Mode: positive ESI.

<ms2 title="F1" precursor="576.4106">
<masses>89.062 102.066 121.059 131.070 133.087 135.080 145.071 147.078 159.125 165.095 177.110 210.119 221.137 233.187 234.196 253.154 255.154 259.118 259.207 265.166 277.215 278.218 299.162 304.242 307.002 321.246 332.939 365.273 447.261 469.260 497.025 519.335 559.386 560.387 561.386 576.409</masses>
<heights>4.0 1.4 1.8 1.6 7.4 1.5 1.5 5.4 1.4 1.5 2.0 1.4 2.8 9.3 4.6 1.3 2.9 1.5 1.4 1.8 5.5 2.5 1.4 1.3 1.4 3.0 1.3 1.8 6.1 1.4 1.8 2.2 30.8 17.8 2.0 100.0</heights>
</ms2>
[M+NH4]+ of C30H54O9, probably Anapoe-X-114, CC(C)(C)CC(C)(C)c1ccc(OCCOCCOCCOCCOCCOCCOCCOCCO)cc1. Likely class: Benzene and substituted derivatives. Retention time: 6.5 min.
Structure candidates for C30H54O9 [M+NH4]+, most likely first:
  Anapoe-X-114, CC(C)(C)CC(C)(C)c1ccc(OCCOCCOCCOCCOCCOCCOCCOCCO)cc1: 72%
  CCCCCCCCc1ccc(OCCOCCOCCOCCOCCOCCOCCOCCO)cc1: 4%
  not listed: 24%
Peak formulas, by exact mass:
  m/z 576.409 C30H58NO9+ precursor
  m/z 559.386 C30H55O9+ loss of NH3
  m/z 447.261 C22H39O9+ loss of C8H19N
  m/z 299.162 C19H23O3+
  m/z 277.215 C18H29O2+
  m/z 259.207 C18H27O+
  m/z 259.118 C12H19O6+
  m/z 221.137 C10H21O5+
  m/z 135.080 C9H11O+
  m/z 131.070 C6H11O3+

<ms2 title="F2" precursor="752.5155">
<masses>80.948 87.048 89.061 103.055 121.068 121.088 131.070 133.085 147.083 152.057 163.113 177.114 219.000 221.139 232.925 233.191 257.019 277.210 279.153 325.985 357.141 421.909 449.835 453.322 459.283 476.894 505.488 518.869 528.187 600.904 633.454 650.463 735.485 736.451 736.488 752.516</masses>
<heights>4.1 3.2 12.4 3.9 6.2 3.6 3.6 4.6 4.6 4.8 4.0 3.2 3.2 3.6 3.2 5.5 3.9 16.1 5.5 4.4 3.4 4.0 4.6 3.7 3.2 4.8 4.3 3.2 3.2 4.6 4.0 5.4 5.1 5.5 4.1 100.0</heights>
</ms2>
Tentative composition C38H74NO13+. Retention time: 6.5 min.

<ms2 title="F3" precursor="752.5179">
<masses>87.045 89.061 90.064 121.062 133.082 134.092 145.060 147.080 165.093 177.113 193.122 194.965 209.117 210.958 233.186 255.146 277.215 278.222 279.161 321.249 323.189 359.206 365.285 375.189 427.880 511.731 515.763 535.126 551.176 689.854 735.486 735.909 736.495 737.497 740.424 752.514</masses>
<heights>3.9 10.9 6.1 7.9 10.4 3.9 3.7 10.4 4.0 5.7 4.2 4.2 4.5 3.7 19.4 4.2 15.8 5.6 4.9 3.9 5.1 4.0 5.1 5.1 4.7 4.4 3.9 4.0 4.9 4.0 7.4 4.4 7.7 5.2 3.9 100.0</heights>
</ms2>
Losses from the precursor: NH3 to 735.486. Low-mass fragments fit 89.061 C4H9O2+, 87.045 C4H7O2+. Commonly read as 89.061 (polyethylene glycol unit), though other structures fit. Formula: undetermined. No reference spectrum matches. Retention time: 6.6 min.

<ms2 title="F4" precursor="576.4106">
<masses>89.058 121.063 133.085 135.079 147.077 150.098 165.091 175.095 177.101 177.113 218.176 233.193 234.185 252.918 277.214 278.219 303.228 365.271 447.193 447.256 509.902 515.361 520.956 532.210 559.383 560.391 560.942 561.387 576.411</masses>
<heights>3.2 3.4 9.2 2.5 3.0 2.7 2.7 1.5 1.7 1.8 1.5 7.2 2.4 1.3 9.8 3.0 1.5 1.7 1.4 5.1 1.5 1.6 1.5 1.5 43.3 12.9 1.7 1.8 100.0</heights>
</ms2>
[M+NH4]+ of C30H54O9, probably Anapoe-X-114, CC(C)(C)CC(C)(C)c1ccc(OCCOCCOCCOCCOCCOCCOCCOCCO)cc1. Retention time: 6.6 min.
Structure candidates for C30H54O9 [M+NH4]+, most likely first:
  Anapoe-X-114, CC(C)(C)CC(C)(C)c1ccc(OCCOCCOCCOCCOCCOCCOCCOCCO)cc1: 72%
  CCCCCCCCc1ccc(OCCOCCOCCOCCOCCOCCOCCOCCO)cc1: 4%
  not listed: 24%
Peak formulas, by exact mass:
  m/z 576.411 C30H58NO9+ precursor
  m/z 559.383 C30H55O9+ loss of NH3
  m/z 447.256 C22H39O9+ loss of C8H19N
  m/z 277.214 C18H29O2+
  m/z 234.185 C15H24NO+
  m/z 135.079 C9H11O+

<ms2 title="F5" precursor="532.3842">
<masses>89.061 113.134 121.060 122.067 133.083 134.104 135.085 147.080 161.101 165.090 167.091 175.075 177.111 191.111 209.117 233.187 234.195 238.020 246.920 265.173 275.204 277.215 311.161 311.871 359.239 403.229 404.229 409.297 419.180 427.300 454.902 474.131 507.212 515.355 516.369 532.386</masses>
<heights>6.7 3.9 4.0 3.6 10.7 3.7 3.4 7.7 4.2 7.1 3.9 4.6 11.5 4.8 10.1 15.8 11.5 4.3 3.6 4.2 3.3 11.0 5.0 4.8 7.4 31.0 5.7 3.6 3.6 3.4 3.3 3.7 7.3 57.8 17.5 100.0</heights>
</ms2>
[M+NH4]+ of C28H50O8, probably CC(C)(C)CC(C)(C)c1ccc(OCCOCCOCCOCCOCCOCCOCCO)cc1. Likely class: Benzene and substituted derivatives. A better scan would help confirm this. Retention time: 6.6 min.
Structure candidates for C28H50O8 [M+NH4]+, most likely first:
  CC(C)(C)CC(C)(C)c1ccc(OCCOCCOCCOCCOCCOCCOCCO)cc1: 72%
  CCCCCC(C)(C)c1ccc(OCCOCCOCCOCCOCCOCCOCCO)cc1: 3%
  not listed: 25%
Peak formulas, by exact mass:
  m/z 532.386 C28H54NO8+ precursor
  m/z 515.355 C28H51O8+ loss of NH3
  m/z 427.300 C24H43O6+ loss of C4H11NO2
  m/z 403.229 C20H35O8+ loss of C8H19N
  m/z 359.239 C19H35O6+ loss of C9H19NO2
  m/z 277.215 C18H29O2+
  m/z 209.117 C12H17O3+
  m/z 175.075 C11H11O2+
  m/z 167.091 C6H15O5+
  m/z 147.080 C10H11O+

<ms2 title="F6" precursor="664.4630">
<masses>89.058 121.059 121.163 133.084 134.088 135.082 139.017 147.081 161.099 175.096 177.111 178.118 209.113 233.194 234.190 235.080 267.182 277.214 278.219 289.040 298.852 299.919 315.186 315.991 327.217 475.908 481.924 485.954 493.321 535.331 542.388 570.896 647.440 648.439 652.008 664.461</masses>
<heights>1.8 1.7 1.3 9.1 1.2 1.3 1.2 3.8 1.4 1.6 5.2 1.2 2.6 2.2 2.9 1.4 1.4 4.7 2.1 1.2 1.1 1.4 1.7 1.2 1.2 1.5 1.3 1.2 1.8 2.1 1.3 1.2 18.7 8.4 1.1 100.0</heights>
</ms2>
Composition C34H66NO11+; not identified further. Likely class: Benzene and substituted derivatives. A better scan would help confirm this. Retention time: 6.6 min.
Peak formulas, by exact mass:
  m/z 664.461 C34H66NO11+ precursor
  m/z 542.388 C26H56NO10+ loss of C8H10O
  m/z 327.217 C18H31O5+
  m/z 277.214 C18H29O2+
  m/z 235.080 C9H15O7+
  m/z 175.096 C8H15O4+
  m/z 147.081 C10H11O+
  m/z 89.058 C4H9O2+

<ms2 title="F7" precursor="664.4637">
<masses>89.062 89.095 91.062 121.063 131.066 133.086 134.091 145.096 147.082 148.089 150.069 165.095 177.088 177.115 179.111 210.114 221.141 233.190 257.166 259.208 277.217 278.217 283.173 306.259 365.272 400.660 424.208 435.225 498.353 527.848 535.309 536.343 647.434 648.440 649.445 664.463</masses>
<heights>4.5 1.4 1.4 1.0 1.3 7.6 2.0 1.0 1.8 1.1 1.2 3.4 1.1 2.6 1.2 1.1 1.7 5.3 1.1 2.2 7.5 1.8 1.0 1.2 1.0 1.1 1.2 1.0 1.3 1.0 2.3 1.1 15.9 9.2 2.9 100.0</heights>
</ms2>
Tentatively Oxtoxynol-10, CC(C)(C)CC(C)(C)c1ccc(OCCOCCOCCOCCOCCOCCOCCOCCOCCOCCO)cc1 (C34H62O11, [M+NH4]+). Likely class: Benzene and substituted derivatives. Retention time: 6.6 min.
Structure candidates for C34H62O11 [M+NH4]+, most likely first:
  Oxtoxynol-10, CC(C)(C)CC(C)(C)c1ccc(OCCOCCOCCOCCOCCOCCOCCOCCOCCOCCO)cc1: 56%
  CCCCCCCCc1ccc(OCCOCCOCCOCCOCCOCCOCCOCCOCCOCCO)cc1: 10%
  CCCCCC(C)(C)c1ccc(OCCOCCOCCOCCOCCOCCOCCOCCOCCOCCO)cc1: 4%
  not listed: 30%
Peak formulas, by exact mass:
  m/z 664.463 C34H66NO11+ precursor
  m/z 647.434 C34H63O11+ loss of NH3
  m/z 536.343 C26H50NO10+ loss of C8H16O
  m/z 535.309 C26H47O11+ loss of C8H19N
  m/z 435.225 C20H35O10+
  m/z 283.173 C12H27O7+
  m/z 277.217 C18H29O2+
  m/z 89.095 C5H13O+

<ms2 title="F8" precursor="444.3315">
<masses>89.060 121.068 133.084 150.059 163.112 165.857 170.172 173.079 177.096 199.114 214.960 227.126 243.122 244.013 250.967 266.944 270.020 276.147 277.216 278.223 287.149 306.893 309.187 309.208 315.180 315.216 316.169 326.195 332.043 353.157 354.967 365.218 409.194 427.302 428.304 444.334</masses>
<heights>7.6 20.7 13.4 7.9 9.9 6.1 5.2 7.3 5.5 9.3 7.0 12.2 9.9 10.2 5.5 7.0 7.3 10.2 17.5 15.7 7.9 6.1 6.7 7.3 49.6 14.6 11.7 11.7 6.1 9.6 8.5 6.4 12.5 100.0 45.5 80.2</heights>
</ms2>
[M+NH4]+ of C24H42O6, probably CC(C)(C)CC(C)(C)c1ccc(OCCOCCOCCOCCOCCO)cc1. Likely class: Benzene and substituted derivatives. A better scan would help confirm this. Retention time: 6.7 min.
Structure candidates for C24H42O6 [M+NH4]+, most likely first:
  CC(C)(C)CC(C)(C)c1ccc(OCCOCCOCCOCCOCCO)cc1: 70%
  CCCCCC(C)(C)c1ccc(OCCOCCOCCOCCOCCO)cc1: 5%
  not listed: 25%
Peak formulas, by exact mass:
  m/z 444.334 C24H46NO6+ precursor
  m/z 427.302 C24H43O6+ loss of NH3
  m/z 315.216 C17H31O5+ loss of C7H15NO
  m/z 315.180 C16H27O6+ loss of C8H19N
  m/z 287.149 C14H23O6+ loss of C10H23N
  m/z 243.122 C12H19O5+
  m/z 227.126 C12H19O4+
  m/z 173.079 C8H13O4+
  m/z 163.112 C11H15O+

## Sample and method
Acquired on: maXis 4G
Run type: blank
Title: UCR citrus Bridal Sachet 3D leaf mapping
Keywords: citrus, orange, HLB, greening, leaf
